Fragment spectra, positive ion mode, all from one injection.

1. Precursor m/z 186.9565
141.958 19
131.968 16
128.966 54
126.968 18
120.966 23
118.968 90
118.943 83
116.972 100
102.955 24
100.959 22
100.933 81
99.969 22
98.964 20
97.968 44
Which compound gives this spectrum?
Likely inorganic or metal-containing ion. A better scan would help confirm this. tR 993 s.

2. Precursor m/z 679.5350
677.576 16
540.522 17
539.520 52
538.580 14
538.517 100 C34H68NO3+
520.499 22
374.218 12
327.318 16
326.303 26 C20H40NO2+
321.233 13
308.293 20 C20H38NO+
189.134 12
132.069 13
90.055 12 C3H8NO2+
What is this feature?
Tentatively the lipid PE-Cer 34:0;O3 (C36H75N2O7P, [M+H]+). A better scan would help confirm this. tR 812 s.

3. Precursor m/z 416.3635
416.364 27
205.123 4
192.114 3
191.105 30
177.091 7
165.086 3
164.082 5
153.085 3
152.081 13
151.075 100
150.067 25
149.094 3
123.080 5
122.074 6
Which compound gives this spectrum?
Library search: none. Candidate ion formulas, none certain: C26H46N3O+ (score 0.18, explains 87%). tR 877 s.

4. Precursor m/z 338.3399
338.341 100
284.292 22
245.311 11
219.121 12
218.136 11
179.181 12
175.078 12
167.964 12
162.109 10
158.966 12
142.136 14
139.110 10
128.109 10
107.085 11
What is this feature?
Best ion formula, uncertain: C22H44NO+. A better scan would help confirm this. tR 842 s.

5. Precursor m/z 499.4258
482.417 18
481.409 20 C32H53N2O+ loss of H2O
480.479 16
428.387 17 C29H50NO+ loss of C3H5NO
270.278 15 C17H36NO+
178.113 18
177.102 25 C10H13N2O+
161.079 20
160.076 100 C10H10NO+
159.091 72 C10H11N2+
132.081 21 C9H10N+
132.043 21 C8H6NO+
131.070 17
130.069 19
Which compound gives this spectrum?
Likely N-behenoyl-5-hydroxytryptamide, CCCCCCCCCCCCCCCCCCCCCC(=O)NCCc1c[nH]c2ccc(O)cc12 or a close isomer (C32H54N2O2, [M+H]+). Likely class: Indoles and derivatives. tR 868 s.
Ranked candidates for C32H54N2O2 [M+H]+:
0.47 N-behenoyl-5-hydroxytryptamide, CCCCCCCCCCCCCCCCCCCCCC(=O)NCCc1c[nH]c2ccc(O)cc12
0.53 not listed

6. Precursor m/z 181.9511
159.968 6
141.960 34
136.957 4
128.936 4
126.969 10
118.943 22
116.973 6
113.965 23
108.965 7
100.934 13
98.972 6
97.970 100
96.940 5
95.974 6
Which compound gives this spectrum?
Likely inorganic or metal-containing ion. tR 993 s.

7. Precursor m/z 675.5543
358.283 55
357.278 100 C24H37O2+
321.261 14 C17H37O5+
299.259 11 C18H35O3+
283.260 15 C18H35O2+
275.200 22 C18H27O2+
249.184 11 C16H25O2+
247.236 11
201.162 13 C15H21+
195.136 11 C12H19O2+
189.160 16
187.152 14
181.118 11
161.130 13 C12H17+
Identity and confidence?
Best ion formula, uncertain: C42H75O6+. tR 853 s.

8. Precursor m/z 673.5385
357.270 22
356.266 55
355.262 100 C24H35O2+
337.250 35 C24H33O+
310.257 17
309.256 41 C23H33+
249.182 13 C16H25O2+
247.166 18 C16H23O2+
245.151 27 C16H21O2+
215.183 18
215.140 13 C15H19O+
161.132 14 C12H17+
135.116 13 C10H15+
131.085 17 C10H11+
Best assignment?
Likely CCCCCCCCC=CCCCCCCCC(=O)OC1CCC2(C)C(C1)CC(O)C1C2CC(O)C2(C)C(C(C)CCC(=O)O)CCC12 or a close isomer (C42H72O6, [M+H]+). Likely class: Steroids and steroid derivatives. tR 836 s.
Ranked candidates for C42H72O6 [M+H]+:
0.32 CCCCCCCCC=CCCCCCCCC(=O)OC1CCC2(C)C(C1)CC(O)C1C2CC(O)C2(C)C(C(C)CCC(=O)O)CCC12
0.68 not listed

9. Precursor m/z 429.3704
429.371 12 C29H49O2+ precursor
219.139 17 C14H19O2+
205.121 27 C13H17O2+
191.106 22 C12H15O2+
187.113 11 C13H15O+
177.090 27 C11H13O2+
175.109 16 C12H15O+
167.069 22
166.095 19
165.091 100 C10H13O2+
163.111 23 C11H15O+
149.096 14 C10H13O+
137.094 24 C9H13O+
135.081 15 C9H11O+
Annotation?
Best ion formula, uncertain: C29H49O2+. tR 866 s.

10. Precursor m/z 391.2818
389.322 6
389.246 6
300.989 7
248.149 7
247.077 6
219.120 6
213.011 7
183.103 7 C10H15O3+
181.102 6 C14H13+
180.073 6
179.085 7 C14H11+
167.028 11
150.026 7
149.023 100 C8H5O3+
What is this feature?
Best ion formula, uncertain: C24H39O4+. Likely class: Benzene and substituted derivatives. tR 813 s.

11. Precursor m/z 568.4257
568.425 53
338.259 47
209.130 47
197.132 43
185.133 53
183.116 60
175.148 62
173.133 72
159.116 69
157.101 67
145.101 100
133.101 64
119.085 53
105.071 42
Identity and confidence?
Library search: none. No formula scored well. tR 807 s.

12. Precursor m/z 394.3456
394.345 100 C28H44N+ precursor
324.260 2
323.258 6
322.251 5 C23H32N+ (*C(C)(C)c1ccc(Nc2ccc(C(C)(C)CC(C)(C)C)cc2)cc1)
282.218 1
135.100 3
134.096 24 C9H12N+
106.065 1
Annotation?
Likely DODPA, CC(C)(C)CC(C)(C)c1ccc(Nc2ccc(C(C)(C)CC(C)(C)C)cc2)cc1 (C28H43N, [M+H]+). Likely class: Benzene and substituted derivatives. tR 848 s.
Ranked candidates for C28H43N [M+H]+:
0.71 DODPA, CC(C)(C)CC(C)(C)c1ccc(Nc2ccc(C(C)(C)CC(C)(C)C)cc2)cc1
0.12 CCCCCC(C)(C)c1ccc(Nc2ccc(C(C)(C)CCCCC)cc2)cc1
0.04 CCC(C)(C)C(C)(C)c1ccc(Nc2ccc(C(C)(C)C(C)(C)CC)cc2)cc1
0.13 not listed

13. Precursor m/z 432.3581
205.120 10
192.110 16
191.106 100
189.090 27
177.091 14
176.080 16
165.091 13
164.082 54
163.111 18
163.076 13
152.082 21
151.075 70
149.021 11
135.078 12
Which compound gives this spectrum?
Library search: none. Candidate ion formulas, none certain: C26H46N3O2+ (score 0.20, explains 85%). tR 813 s.

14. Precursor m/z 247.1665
206.142 1
190.118 1
189.114 5 C10H13N4+ loss of C2H6N2
166.115 2
165.113 12 C8H13N4+ loss of C4H6N2
149.089 2
148.087 31 C8H10N3+ loss of C4H9N3
147.087 1
125.091 5
124.088 100 C6H10N3+
107.061 10 C6H7N2+
Annotation?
Best ion formula, uncertain: C12H19N6+. tR 972 s.

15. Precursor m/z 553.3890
553.388 35 C33H54NaO5+ precursor
551.355 10
550.613 10
378.994 9
351.216 8
315.186 9
314.179 28
313.180 100 C20H25O3+
283.273 8
263.197 11
257.081 8
213.165 8 C16H21+
149.026 8
137.059 8 C8H9O2+
Which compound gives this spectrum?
Tentatively vitamin e succinate, Cc1c(C)c2c(c(C)c1OC(=O)CCC(=O)O)CCC(C)(CCCC(C)CCCC(C)CCCC(C)C)O2 or a related isomer (C33H54O5, [M+Na]+). A better scan would help confirm this. tR 861 s.
Ranked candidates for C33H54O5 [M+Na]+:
0.53 vitamin e succinate, Cc1c(C)c2c(c(C)c1OC(=O)CCC(=O)O)CCC(C)(CCCC(C)CCCC(C)CCCC(C)C)O2
0.03 CC(=O)Oc1c(C)c(C)c2c(c1C)CC(OC(C)=O)C(C)(CCCC(C)CCCC(C)CCCC(C)C)O2
0.44 not listed

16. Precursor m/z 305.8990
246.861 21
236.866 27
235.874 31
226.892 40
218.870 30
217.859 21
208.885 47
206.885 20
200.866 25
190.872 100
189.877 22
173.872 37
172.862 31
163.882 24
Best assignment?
Likely inorganic or metal-containing ion. tR 990 s.

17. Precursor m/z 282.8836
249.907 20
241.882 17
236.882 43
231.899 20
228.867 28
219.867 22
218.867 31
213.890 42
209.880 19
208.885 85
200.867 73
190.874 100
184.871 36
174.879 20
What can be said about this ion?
Likely inorganic or metal-containing ion. A better scan would help confirm this. tR 991 s.

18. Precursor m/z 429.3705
429.369 23 C29H49O2+ precursor
303.225 10
261.177 12
205.121 14 C13H17O2+
201.123 13
191.104 14 C12H15O2+
189.087 12
177.090 24 C11H13O2+
176.087 12
173.096 11 C12H13O+
166.095 16
165.090 100 C10H13O2+
163.110 22 C11H15O+
149.096 14 C10H13O+
Which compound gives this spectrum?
Best ion formula, uncertain: C29H49O2+. tR 858 s.

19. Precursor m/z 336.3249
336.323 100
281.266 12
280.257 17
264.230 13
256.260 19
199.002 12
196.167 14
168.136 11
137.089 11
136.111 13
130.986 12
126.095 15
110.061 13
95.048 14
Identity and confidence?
Best ion formula, uncertain: C22H42NO+. A better scan would help confirm this. tR 799 s.

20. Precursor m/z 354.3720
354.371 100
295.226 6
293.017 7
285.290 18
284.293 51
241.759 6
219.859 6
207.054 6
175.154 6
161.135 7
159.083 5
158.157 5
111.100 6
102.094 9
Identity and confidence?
Ion C23H48NO+, likely [M+H]+ of C23H47NO; structure open. tR 832 s.

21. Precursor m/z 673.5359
357.276 29 C24H37O2+
356.265 26
355.261 100 C24H35O2+
337.252 41 C24H33O+
309.255 63 C23H33+
299.257 14 C18H35O3+
279.219 15 C14H31O5+
261.201 14
247.171 14 C16H23O2+
245.151 33 C16H21O2+
229.160 14 C16H21O+
227.145 13
215.179 14 C16H23+
189.166 19
Annotation?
Tentatively CCCCCCCCC=CCCCCCCCC(=O)OC1CCC2(C)C(C1)CC(O)C1C2CC(O)C2(C)C(C(C)CCC(=O)O)CCC12 or a related isomer (C42H72O6, [M+H]+). Likely class: Steroids and steroid derivatives. tR 837 s.
Ranked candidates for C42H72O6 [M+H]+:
0.16 CCCCCCCCC=CCCCCCCCC(=O)OC1CCC2(C)C(C1)CC(O)C1C2CC(O)C2(C)C(C(C)CCC(=O)O)CCC12
0.84 not listed

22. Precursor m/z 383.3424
383.344 100 C26H43N2+ precursor
381.382 6
369.320 7
368.318 13
348.220 6
260.207 6
238.059 6
213.138 12 C14H17N2+
188.127 15
187.121 77 C12H15N2+
174.110 11
171.010 6
149.138 6
148.091 6
Which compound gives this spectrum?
Best ion formula, uncertain: C26H43N2+. tR 906 s.

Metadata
Organism or sample type: Homo sapiens
Acquired on: maXis
Study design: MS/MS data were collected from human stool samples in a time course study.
Material: stool
Method: maXis instrument, MS/MS
Data set: Human Stool Study from Human Stool
Tags: Human, Time Course, Stool
